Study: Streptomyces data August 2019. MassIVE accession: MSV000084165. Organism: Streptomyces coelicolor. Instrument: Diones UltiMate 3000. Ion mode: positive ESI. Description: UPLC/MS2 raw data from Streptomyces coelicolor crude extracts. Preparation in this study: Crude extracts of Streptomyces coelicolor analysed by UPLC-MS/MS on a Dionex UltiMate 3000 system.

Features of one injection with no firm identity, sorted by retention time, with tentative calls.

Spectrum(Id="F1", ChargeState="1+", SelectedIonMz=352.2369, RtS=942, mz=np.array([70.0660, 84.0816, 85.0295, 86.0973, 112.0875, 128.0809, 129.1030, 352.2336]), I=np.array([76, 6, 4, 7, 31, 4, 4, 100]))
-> Small ions: 86.0973 C5H12N+, 84.0816 C5H10N+, 70.0660 C4H8N+.

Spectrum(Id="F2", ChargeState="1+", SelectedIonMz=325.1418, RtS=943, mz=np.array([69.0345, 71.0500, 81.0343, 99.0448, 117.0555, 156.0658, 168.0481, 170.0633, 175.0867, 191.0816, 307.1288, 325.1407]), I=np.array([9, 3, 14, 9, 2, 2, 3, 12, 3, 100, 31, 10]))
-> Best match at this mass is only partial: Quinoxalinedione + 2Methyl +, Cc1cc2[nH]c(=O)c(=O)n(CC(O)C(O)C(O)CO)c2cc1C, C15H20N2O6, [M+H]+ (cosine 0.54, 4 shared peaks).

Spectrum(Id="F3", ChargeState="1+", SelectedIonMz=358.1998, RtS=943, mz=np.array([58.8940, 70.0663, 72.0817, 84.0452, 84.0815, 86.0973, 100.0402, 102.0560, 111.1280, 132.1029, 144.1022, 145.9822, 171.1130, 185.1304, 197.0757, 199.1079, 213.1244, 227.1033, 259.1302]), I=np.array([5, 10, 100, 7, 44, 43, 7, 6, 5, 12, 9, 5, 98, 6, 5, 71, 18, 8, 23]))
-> Small ions: 102.0560 C4H8NO2+, 100.0402 C4H6NO2+, 86.0973 C5H12N+, 84.0815 C5H10N+, 84.0452 C4H6NO+, 72.0817 C4H10N+, 70.0663 C4H8N+.
